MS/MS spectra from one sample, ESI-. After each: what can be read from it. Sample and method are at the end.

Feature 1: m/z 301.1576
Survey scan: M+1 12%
strong (>30%): 78.9588 [O3P-] 96.9692 [H2O4P-]
medium (5-30%): 129.0123 155.2047 156.0799 159.1146 173.1263 301.1573 [C15H26O4P- precursor]
-> Ion C15H26O4P-, likely [M-H]- of C15H27O4P; structure open. (p = 0.71). tR 10.2 min. Energy setting: 35.
Structure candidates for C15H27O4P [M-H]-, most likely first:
farnesyl monophosphate, CC(C)=CCCC(C)=CCCC(C)=CCOP(=O)(O)O: 0.41
CC1=CCC2C(C)(C)CCCC2(C)C1COP(=O)(O)O: 0.04
other: 0.55

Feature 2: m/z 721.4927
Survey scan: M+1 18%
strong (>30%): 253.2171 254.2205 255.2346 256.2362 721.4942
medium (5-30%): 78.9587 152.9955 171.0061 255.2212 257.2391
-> The ion is C38H72O10P-. What was isolated is the M+2 isotope of that ion. tR 10.3 min. Energy setting: 35.

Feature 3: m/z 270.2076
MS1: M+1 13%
strong (>30%): 88.0401 [C3H6NO2-]
medium (5-30%): 270.2069 [C15H28NO3- precursor]
weak (<5%): 83.9610 170.1070 186.9986
-> Ion C15H28NO3-, likely [M-H]- of C15H29NO3; structure open. Class: Carboxylic acids and derivatives. (p = 0.88). tR 10.3 min. Energy setting: 35.

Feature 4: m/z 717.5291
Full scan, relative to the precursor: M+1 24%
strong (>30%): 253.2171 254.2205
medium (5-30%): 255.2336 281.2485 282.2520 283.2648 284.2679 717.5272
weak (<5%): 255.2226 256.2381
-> Tentatively the lipid PE 34:1 (C39H76NO8P, [M-H]-). What was isolated is the M+1 isotope of that ion. (p = 0.51). tR 10.5 min. Energy setting: 35.

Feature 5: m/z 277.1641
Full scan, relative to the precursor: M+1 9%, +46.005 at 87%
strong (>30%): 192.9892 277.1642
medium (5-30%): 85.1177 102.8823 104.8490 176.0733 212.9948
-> The ion is C16H22NO3-. What was isolated is the M+1 isotope of that ion. tR 10.5 min. Energy setting: 35.

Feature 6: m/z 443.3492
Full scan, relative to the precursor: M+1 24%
strong (>30%): 102.0556 [C4H8NO2-]
medium (5-30%): 61.9879 78.9285 280.7999 298.9600 320.9019
-> Tentative composition C24H47N2O5-. (p = 0.71). tR 10.8 min. Energy setting: 35.

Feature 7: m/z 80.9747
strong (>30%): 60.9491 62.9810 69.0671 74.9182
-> Likely inorganic or metal-containing ion. (p = 0.65). tR 11.4 min. Energy setting: 35.

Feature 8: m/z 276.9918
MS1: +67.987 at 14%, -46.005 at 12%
strong (>30%): 192.9890 [C5H2F4NaO2- (loss of CH2F2O2)]
medium (5-30%): 71.9722 112.8463 149.9850 149.9999 150.0069 217.0287 220.9244 231.9480
-> Tentative composition C6H4F6NaO4-. Another ion of the same compound would help confirm this. (p = 0.77). tR 11.6 min. Energy setting: 35.

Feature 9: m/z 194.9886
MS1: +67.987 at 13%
strong (>30%): 130.9922 [C3F5- (loss of CHFO2)]
medium (5-30%): 104.9285 124.8621 149.9831 149.9903 150.0059 150.0129 150.0201
-> Ion C4HF6O2-, likely [M-H]- of C4H2F6O2; structure open. (p = 0.87). tR 11.7 min. Energy setting: 35.
Structure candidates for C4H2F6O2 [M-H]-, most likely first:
3,3,3-trifluoro-2-(trifluoromethyl)propanoic acid, O=C(O)C(C(F)(F)F)C(F)(F)F: 0.40
2,2,3,3,4,4-hexafluorobutanoic acid, O=C(O)C(F)(F)C(F)(F)C(F)F: 0.03
other: 0.57

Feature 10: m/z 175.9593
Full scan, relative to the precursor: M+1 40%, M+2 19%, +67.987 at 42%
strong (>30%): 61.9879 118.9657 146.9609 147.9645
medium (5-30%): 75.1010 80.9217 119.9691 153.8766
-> Likely inorganic or metal-containing ion. (p = 0.80). tR 12.2 min. Energy setting: 35.

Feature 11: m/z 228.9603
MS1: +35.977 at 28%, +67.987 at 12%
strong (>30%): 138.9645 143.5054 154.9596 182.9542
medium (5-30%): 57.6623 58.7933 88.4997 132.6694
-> Likely inorganic or metal-containing ion. (p = 0.80). tR 12.7 min. Energy setting: 35.

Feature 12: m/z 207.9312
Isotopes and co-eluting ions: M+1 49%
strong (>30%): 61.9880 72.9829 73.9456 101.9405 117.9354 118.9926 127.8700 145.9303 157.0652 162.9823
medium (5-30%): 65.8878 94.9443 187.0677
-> Likely inorganic or metal-containing ion. (p = 0.80). tR 12.7 min. Energy setting: 35.

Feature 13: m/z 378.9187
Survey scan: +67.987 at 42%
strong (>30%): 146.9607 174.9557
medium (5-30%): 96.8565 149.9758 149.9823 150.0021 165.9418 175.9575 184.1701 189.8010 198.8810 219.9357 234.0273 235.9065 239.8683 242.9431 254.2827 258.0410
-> Likely inorganic or metal-containing ion. (p = 0.80). tR 13.0 min. Energy setting: 35.

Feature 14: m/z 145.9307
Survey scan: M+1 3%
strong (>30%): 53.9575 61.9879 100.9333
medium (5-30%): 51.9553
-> Likely inorganic or metal-containing ion. (p = 0.65). tR 13.7 min. Energy setting: 35.

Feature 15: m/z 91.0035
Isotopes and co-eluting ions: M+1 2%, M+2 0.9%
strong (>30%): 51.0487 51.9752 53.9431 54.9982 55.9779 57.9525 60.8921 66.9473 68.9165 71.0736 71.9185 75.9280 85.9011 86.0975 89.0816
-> Likely inorganic or metal-containing ion. (p = 0.65). tR 13.9 min. Energy setting: 35.

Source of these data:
Sample origin: Vibrio cholerae
Acquired on: Thermo Fusion Orbitrap
Study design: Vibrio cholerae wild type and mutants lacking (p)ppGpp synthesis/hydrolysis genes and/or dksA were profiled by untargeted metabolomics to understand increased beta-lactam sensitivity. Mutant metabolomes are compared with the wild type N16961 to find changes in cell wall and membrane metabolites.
Strain: N16961 background
Material: bacterial cells
Method: rp neg
Sample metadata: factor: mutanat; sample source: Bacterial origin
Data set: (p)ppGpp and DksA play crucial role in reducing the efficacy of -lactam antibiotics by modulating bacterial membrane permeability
